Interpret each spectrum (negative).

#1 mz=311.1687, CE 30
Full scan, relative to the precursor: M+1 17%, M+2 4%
97.0294:2 C5H5O2-; 131.0201:1; 183.0118:4 C8H7O3S-;
311.1687:100 C17H27O3S- precursor
Call: [M-H]- of C17H28O3S; a weak lead is C11-LAS, CCCCCCC(CCCC)c1ccc(S(=O)(=O)O)cc1 or something close to it. Elutes at 15.8 min.
Possible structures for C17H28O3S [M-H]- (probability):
  C11-LAS, CCCCCCC(CCCC)c1ccc(S(=O)(=O)O)cc1, p=23%
  4-undecan-3-ylbenzenesulfonic acid, CCCCCCCCC(CC)c1ccc(S(=O)(=O)O)cc1, p=4%
  other, p=73%

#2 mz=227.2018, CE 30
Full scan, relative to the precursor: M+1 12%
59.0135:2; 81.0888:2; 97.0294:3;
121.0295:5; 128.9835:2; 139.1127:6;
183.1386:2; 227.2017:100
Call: Likely formula C14H28O2 ([M-H]-, ion C14H27O2-). Elutes at 16.1 min.

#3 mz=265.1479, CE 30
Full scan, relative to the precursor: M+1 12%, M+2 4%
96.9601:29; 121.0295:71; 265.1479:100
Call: The ion is C12H25O4S-. Elutes at 16.3 min.

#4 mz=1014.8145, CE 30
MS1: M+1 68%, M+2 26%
78.9590:8 O3P-; 97.0323:6; 227.2018:19 C14H27O2-;
253.2184:6 C16H29O2-; 255.2331:84 C16H31O2-; 281.2491:17 C18H33O2-;
283.2662:7 C18H35O2-; 407.3312:6; 449.4355:33 C30H57O2-;
450.4412:10; 451.4489:10 C30H59O2-; 477.4678:100 C32H61O2-;
505.4973:9 C34H65O2-; 940.7715:43 C55H107NO8P- (loss of C3H6O2)
Call: Best ion formula, uncertain: C58H113NO10P-. Elutes at 15.7 min.

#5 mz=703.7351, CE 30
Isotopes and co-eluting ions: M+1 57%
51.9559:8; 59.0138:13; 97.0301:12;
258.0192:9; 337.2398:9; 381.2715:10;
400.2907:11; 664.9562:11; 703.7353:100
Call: Best ion formula, uncertain: C48H95O2-. Elutes at 16.0 min.

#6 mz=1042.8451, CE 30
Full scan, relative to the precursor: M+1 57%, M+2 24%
97.0312:8; 253.2188:7 C16H29O2-; 255.2329:100 C16H31O2-;
281.2495:12 C18H33O2-; 282.2545:7; 283.2634:9 C18H35O2-;
403.1331:7; 477.4651:23 C32H61O2-; 505.4987:99 C34H65O2-;
533.5366:7; 536.4915:6; 541.4085:5;
909.4558:6; 968.8128:34
Call: Likely formula C58H114NO8P ([M+CH3COO]-, ion C60H117NO10P-). Elutes at 16.1 min.

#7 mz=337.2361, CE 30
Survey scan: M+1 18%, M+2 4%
59.0137:12 C2H3O2-; 255.2332:100 C16H31O2- (loss of C2H3NaO2); 337.2370:19 C18H34NaO4- precursor
Call: Best ion formula, uncertain: C18H34NaO4-. Another ion of the same compound would help confirm this. Elutes at 16.0 min.

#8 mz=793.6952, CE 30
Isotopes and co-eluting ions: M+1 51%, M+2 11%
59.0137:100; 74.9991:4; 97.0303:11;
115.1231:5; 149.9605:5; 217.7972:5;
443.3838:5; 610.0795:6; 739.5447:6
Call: Fragments with one fitting formula: 115.1231 C6H15N2-, 97.0303 C5H5O2-, 59.0137 C2H3O2-. Elutes at 15.8 min.

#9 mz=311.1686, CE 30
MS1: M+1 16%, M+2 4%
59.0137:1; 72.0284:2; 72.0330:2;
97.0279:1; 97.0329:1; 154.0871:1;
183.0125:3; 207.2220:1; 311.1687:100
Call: Likely formula C17H28O3S ([M-H]-, ion C17H27O3S-). Elutes at 16.3 min.

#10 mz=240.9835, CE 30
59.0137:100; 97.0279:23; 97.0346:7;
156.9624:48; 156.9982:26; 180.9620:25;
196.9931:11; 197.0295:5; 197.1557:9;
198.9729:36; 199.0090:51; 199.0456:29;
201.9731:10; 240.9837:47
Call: Precursor loses C2H2O to 198.9729. The spectrum may be mixed. Elutes at 16.4 min.

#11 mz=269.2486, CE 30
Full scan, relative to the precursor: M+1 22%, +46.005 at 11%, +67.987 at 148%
59.0138:7 C2H3O2-; 65.9434:1; 97.0284:3;
97.0339:2; 269.2487:100 C17H33O2- precursor
Call: Best ion formula, uncertain: C17H33O2-. Elutes at 16.3 min.
Possible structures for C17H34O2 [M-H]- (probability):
  Pentadecyl acetate, CCCCCCCCCCCCCCCOC(C)=O, p=11%
  pentadecan-7-yl acetate, CCCCCCCCC(CCCCCC)OC(C)=O, p=4%
  4-Acetoxypentadecane, CCCCCCCCCCCC(CCC)OC(C)=O, p=3%
  other, p=82%

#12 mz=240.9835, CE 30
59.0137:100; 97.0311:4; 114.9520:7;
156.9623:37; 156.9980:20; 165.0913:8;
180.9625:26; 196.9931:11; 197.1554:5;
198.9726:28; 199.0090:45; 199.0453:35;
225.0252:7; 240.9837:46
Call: Unknown. The spectrum may be mixed. Elutes at 15.8 min.

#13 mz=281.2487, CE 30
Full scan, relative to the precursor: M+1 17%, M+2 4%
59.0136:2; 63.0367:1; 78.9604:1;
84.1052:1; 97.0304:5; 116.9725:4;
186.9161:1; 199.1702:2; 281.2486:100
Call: The ion is C18H33O2-. Possibly formed in the source. Elutes at 16.0 min.

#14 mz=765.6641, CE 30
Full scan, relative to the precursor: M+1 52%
59.0137:100 C2H3O2-; 97.0291:7 C5H5O2-
Call: Best ion formula, uncertain: C47H89O7-. Elutes at 15.7 min.

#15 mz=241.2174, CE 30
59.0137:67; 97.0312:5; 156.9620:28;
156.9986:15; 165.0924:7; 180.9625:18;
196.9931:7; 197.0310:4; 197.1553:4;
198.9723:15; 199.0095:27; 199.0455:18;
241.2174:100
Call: Likely formula C15H30O2 ([M-H]-, ion C15H29O2-). The spectrum may be mixed. Elutes at 16.0 min.

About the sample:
Species: Mus musculus
Acquired on: Thermo Q Exactive Plus Orbitrap
Method: negative ionization, reversed phase lipidomics
Time: 48 hours after transfection
Strain: N2A Piezo1 knockout cell line
Material: Neuro2A cells
Sample: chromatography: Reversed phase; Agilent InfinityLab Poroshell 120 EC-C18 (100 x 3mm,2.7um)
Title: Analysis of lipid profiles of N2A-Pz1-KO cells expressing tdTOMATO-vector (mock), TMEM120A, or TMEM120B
